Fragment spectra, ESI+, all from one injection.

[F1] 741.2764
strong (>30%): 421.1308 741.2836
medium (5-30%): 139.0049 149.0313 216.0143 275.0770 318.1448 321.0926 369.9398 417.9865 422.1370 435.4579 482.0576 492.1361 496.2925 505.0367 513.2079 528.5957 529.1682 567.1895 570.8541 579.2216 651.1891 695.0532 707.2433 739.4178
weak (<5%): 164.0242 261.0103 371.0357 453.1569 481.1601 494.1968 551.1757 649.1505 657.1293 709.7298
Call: Precursor loses C6H10O5 to 579.2216. No confident formula. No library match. Retention 2.1 min.

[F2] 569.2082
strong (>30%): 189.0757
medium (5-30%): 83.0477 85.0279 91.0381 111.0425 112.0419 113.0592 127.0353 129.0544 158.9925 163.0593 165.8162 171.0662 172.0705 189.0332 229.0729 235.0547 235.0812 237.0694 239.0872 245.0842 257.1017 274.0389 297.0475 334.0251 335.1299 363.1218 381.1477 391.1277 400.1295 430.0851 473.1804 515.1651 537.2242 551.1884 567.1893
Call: Small ions: 171.0662 C9H7N4+, 129.0544 C6H9O3+, 91.0381 C3H7O3+, 85.0279 C4H5O2+. No confident formula. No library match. Retention 2.2 min.

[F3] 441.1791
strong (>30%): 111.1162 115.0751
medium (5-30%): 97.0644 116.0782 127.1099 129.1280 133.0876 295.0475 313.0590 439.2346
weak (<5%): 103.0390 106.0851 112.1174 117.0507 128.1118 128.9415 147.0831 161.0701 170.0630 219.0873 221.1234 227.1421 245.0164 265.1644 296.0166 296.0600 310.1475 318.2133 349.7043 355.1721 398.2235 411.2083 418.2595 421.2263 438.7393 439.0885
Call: Small ions: 115.0751 C6H11O2+, 111.1162 C8H15+, 97.0644 C6H9O+. No confident formula. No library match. Retention 3.5 min.

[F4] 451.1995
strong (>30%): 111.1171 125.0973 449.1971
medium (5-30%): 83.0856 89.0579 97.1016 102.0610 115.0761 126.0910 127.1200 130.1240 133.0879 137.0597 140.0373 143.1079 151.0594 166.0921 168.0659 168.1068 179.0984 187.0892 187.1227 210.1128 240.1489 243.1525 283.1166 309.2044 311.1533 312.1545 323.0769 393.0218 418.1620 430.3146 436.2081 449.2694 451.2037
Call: Small ions: 168.0659 C8H10NO3+, 137.0597 C8H9O2+, 126.0910 C7H12NO+, 111.1171 C8H15+, 97.1016 C7H13+, 83.0856 C6H11+. No confident formula. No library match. Retention 3.7 min.

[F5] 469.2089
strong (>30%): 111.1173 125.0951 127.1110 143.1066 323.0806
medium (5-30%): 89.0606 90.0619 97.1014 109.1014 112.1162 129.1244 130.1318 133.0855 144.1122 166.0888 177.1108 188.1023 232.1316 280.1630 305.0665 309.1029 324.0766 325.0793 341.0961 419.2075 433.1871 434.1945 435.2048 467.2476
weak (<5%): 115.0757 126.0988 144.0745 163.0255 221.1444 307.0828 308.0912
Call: Tentative composition C24H29N4O6+. This spectrum alone may not be enough to confirm it. Estimated probability 0.67. Retention 3.7 min.
Peak formulas, by exact mass: m/z 433.1871 C24H25N4O4+ (loss of 2 H2O) | m/z 323.0806 C21H11N2O2+ | m/z 309.1029 C21H13N2O+ | m/z 307.0828 C16H11N4O3+ | m/z 188.1023 C7H14N3O3+ | m/z 143.1066 C8H15O2+ | m/z 127.1110 C8H15O+ | m/z 125.0951 C8H13O+ | m/z 115.0757 C6H11O2+ | m/z 111.1173 C8H15+ | m/z 109.1014 C8H13+ | m/z 97.1014 C7H13+
Structure candidates for C24H28N4O6 [M+H]+, most likely first: CC(O)C(NC(=O)C(N)Cc1c[nH]c2ccccc12)C(=O)NC(Cc1ccc(O)cc1)C(=O)O 0.46 | other 0.54

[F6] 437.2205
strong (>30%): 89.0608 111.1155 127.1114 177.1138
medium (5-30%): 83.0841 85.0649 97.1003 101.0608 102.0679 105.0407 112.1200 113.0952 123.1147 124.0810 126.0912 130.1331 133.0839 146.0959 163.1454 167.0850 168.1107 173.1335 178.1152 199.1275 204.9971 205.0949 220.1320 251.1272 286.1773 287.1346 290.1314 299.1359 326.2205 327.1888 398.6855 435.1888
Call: Small ions: 146.0959 C10H12N+, 130.1331 C6H16N3+, 127.1114 C8H15O+, 126.0912 C7H12NO+, 97.1003 C7H13+, 85.0649 C5H9O+. No confident formula. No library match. Retention 3.7 min.

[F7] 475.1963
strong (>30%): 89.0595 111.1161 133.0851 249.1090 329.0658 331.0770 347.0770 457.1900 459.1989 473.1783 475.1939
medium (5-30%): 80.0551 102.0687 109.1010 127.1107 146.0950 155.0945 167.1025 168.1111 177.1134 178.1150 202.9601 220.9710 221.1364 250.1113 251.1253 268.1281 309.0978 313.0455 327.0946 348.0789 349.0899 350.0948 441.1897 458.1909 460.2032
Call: Small ions: 111.1161 C8H15+, 109.1010 C8H13+, 89.0595 C4H9O2+. Often a marker: 89.0595 (polyethylene glycol unit); isomers are possible. No confident formula. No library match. Retention 3.8 min.

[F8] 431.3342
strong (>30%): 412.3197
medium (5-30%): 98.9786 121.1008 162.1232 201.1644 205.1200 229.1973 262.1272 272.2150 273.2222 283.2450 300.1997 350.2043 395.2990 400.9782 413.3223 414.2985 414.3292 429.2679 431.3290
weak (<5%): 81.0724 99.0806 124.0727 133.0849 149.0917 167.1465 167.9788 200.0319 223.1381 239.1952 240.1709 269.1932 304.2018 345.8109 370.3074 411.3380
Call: Tentative composition C27H44NO3+. The selected precursor is its M+1 isotope peak. Estimated probability 0.75. Retention 4.5 min.

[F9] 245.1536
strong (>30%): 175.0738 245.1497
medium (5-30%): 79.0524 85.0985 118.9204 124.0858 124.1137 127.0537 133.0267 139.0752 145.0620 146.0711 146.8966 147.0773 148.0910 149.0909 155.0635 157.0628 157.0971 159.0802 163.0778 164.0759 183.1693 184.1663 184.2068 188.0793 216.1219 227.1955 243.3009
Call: Tentative composition C16H21O2+. Another ion of the same compound would help confirm this. Retention 5.4 min.

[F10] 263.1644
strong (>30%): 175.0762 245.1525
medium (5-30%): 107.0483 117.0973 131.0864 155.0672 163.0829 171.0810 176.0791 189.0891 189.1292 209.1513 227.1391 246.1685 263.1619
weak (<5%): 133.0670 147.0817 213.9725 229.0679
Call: Tentative composition C16H23O3+. Retention 5.4 min.

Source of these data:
Sample origin: Homo sapiens
Mass spectrometer: maXis
Study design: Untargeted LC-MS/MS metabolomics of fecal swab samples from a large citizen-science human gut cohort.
Material: feces
Extract: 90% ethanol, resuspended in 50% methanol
Clinical group: unhealthy (not otherwise specified)
Data set: AmericanGut3K dataset
